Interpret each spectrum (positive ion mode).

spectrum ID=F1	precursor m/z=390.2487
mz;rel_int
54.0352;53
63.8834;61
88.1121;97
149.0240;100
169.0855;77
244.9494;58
Best ion formula, uncertain: C19H36NO7+. A better scan would help confirm this. Estimated probability 0.90. Retention 3.4 min. Energy setting: 30.

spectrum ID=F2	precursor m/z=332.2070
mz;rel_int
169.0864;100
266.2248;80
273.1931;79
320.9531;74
Best ion formula, uncertain: C16H30NO6+. A better scan would help confirm this. Estimated probability 0.88. The spectrum may be mixed. Retention 3.5 min. Energy setting: 30.

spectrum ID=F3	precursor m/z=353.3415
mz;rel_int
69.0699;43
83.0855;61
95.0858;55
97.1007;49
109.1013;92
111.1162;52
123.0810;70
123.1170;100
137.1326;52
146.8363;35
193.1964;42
C23H45O2+; most likely C23H44O2 as [M+H]+. No structure assigned. Estimated probability 0.72. The spectrum may be mixed. Retention 3.5 min. Energy setting: 30.

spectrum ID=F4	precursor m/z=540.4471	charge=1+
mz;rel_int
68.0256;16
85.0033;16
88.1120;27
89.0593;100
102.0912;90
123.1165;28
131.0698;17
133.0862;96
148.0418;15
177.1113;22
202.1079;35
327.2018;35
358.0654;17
The ion is C28H62NO8+. A better scan would help confirm this. Estimated probability 0.97. Retention 3.5 min. Energy setting: 30.

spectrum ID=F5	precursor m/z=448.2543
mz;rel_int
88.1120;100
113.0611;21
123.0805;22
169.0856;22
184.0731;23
Candidate ion formulas, none certain: C21H38NO9+ (score 0.75, explains 84%). If C21H38NO9+: fragments: 169.0856 C9H13O3+, 123.0805 C8H11O+. The spectrum may be mixed. Retention 3.5 min. Energy setting: 30.

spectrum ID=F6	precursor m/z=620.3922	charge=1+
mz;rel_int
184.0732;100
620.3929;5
Best ion formula, uncertain: C31H59NO9P+. Retention 3.5 min. Energy setting: 30.

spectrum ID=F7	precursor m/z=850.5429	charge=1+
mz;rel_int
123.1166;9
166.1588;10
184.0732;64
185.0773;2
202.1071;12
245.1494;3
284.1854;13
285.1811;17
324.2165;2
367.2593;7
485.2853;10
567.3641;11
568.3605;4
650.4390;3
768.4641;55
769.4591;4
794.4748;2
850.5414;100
Low-mass fragments fit 166.1588 C11H20N+, 123.1166 C9H15+. Retention 3.5 min. Energy setting: 30.

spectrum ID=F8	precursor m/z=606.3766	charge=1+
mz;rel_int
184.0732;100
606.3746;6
A weak lead: PC 22:2;O, C30H56NO9P, [M+H]+. Estimated probability 0.56. Retention 3.5 min. Energy setting: 30.

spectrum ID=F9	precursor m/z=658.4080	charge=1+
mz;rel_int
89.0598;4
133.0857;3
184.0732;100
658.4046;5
A weak lead: PS O-28:4, C34H60NO9P, [M+H]+. Estimated probability 0.57. Retention 3.5 min. Energy setting: 30.

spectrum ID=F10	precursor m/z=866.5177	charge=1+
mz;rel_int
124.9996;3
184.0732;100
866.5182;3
Best ion formula, uncertain: C46H77NO12P+. Estimated probability 0.62. Retention 3.5 min. Energy setting: 30.
Possible structures for C46H76NO12P [M+H]+ (probability): CCC=CCC(O)C=CC=CC=CC=CC(O)C(O)CCCC(=O)OCC(COP(=O)([O-])OCC[N+](C)(C)C)OC(=O)CCCCCCCCc1oc(CCC)c(C)c1C: 22%; CCC=CCC(O)C=CC=CC=CC=CC(O)C(O)CCCC(=O)OC(COC(=O)CCCCCCCCc1oc(CCC)c(C)c1C)COP(=O)([O-])OCC[N+](C)(C)C: 20%; something else: 58%

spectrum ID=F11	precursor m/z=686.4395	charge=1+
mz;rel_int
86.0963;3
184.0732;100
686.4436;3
Likely the lipid PS O-30:4 (C36H64NO9P, [M+H]+). Estimated probability 0.85. Retention 3.5 min. Energy setting: 30.

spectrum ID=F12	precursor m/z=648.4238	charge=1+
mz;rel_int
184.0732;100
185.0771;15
Best ion formula, uncertain: C33H63NO9P+. Retention 3.5 min. Energy setting: 30.

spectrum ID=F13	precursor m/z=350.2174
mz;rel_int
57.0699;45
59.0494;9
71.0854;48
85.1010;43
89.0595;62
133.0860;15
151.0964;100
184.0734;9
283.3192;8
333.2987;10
Fragment formulas: 151.0964 C6H15O4+, 89.0595 C4H9O2+. Best ion formula, uncertain: C16H32NO7+. Estimated probability 0.62. The spectrum may be mixed. Retention 3.5 min. Energy setting: 30.

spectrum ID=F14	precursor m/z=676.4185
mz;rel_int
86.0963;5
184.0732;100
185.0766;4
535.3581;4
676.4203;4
Likely the lipid PC 26:3;O2 (C34H62NO10P, [M+H]+). Estimated probability 0.86. Retention 3.5 min. Energy setting: 30.

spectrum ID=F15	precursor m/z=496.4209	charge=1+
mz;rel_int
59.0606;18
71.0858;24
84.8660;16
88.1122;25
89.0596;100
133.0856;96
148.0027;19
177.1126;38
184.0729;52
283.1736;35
Low-mass fragments fit 133.0856 C6H13O3+, 89.0596 C4H9O2+, 88.1122 C5H14N+, 71.0858 C5H11+, 59.0606 C2H7N2+. Retention 3.5 min. Energy setting: 30.

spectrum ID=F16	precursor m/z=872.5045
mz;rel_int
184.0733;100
Best ion formula, uncertain: C46H76NNaO11P+. Another ion of the same compound would help confirm this. Estimated probability 0.76. The spectrum may be mixed. Retention 3.5 min. Energy setting: 30.

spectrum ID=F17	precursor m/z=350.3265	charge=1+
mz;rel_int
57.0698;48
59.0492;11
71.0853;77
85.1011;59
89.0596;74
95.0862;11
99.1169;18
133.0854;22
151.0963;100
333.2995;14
Tentatively 2-[2-(2-tridecoxyethoxy)ethoxy]ethanol, CCCCCCCCCCCCCOCCOCCOCCO or a related isomer (C19H40O4, [M+NH4]+). Estimated probability 0.58. Retention 3.5 min. Energy setting: 30.
Possible structures for C19H40O4 [M+NH4]+ (probability): 2-[2-(2-tridecoxyethoxy)ethoxy]ethanol, CCCCCCCCCCCCCOCCOCCOCCO: 58%; 2-[2-[2-(11-methyldodecoxy)ethoxy]ethoxy]ethanol, CC(C)CCCCCCCCCCOCCOCCOCCO: 7%; something else: 35%

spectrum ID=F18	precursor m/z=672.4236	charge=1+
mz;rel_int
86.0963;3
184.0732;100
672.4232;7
C35H63NO9P+; most likely C35H62NO9P as [M+H]+. No structure assigned. Estimated probability 0.85. Retention 3.5 min. Energy setting: 30.

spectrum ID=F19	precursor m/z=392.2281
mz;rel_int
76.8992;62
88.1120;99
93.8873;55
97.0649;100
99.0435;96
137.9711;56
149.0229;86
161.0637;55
Best ion formula, uncertain: C18H34NO8+. A better scan would help confirm this. Estimated probability 0.73. Retention 3.5 min. Energy setting: 30.

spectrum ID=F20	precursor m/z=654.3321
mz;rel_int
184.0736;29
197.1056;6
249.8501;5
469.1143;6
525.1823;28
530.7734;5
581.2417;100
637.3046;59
Fragments: 637.3046 C33H51O8P2+, 581.2417 C29H43O8P2+, 184.0736 C5H15NO4P+. Best ion formula, uncertain: C33H54NO8P2+. Estimated probability 0.58. Retention 3.5 min. Energy setting: 30.

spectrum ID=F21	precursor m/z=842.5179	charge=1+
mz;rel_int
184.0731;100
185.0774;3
Best ion formula, uncertain: C44H77NO12P+. Estimated probability 0.58. Retention 3.5 min. Energy setting: 30.
Possible structures for C44H76NO12P [M+H]+ (probability): CCCCCC(O)C=CC1C(O)CC(O)C1CC=CCC(=O)OCC(COP(=O)([O-])OCC[N+](C)(C)C)OC(=O)CCCCCCCCc1oc(CCC)c(C)c1C: 13%; CCCCCC(O)C=CC1C(O)CC(O)C1CC=CCC(=O)OC(COC(=O)CCCCCCCCc1oc(CCC)c(C)c1C)COP(=O)([O-])OCC[N+](C)(C)C: 11%; something else: 76%

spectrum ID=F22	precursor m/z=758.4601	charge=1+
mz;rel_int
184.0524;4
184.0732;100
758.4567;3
Candidate ion formulas, none certain: C40H69ClNO10+ (score 0.09, explains 75%). Retention 3.5 min. Energy setting: 30.

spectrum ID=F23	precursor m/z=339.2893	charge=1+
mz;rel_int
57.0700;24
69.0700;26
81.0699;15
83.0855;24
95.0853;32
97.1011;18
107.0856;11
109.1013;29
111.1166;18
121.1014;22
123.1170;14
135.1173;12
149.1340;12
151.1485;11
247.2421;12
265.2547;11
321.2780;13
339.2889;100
The ion is C21H39O3+. A better scan would help confirm this. Estimated probability 0.97. Retention 3.5 min. Energy setting: 30.

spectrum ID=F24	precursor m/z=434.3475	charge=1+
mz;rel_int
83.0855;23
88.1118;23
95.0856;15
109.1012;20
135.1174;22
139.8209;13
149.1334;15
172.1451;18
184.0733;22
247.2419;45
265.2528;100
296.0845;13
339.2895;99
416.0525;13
Best ion formula, uncertain: C23H48NO6+. Estimated probability 0.58. Retention 3.5 min. Energy setting: 30.

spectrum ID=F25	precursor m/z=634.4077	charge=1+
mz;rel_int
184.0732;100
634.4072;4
A weak lead: PC 24:2;O, C32H60NO9P, [M+H]+. Estimated probability 0.85. Retention 3.5 min. Energy setting: 30.

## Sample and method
Organism: Caenorhabditis elegans
MS platform: Thermo Orbitrap ID-X Tribrid
This injection: time: day 1 adult; material: whole worms (day 1 adults); medium: NGM plates with OP50, 51 mM NaCl; genotype: osm-8(dr170) ptr-23(dr180) double mutant; method: positive mode lipidomics, C18; chromatography: Reversed phase; Thermo Accucore Vanquish C18+ UHPLC (100 x 2.1mm, 1.5um)
Dataset: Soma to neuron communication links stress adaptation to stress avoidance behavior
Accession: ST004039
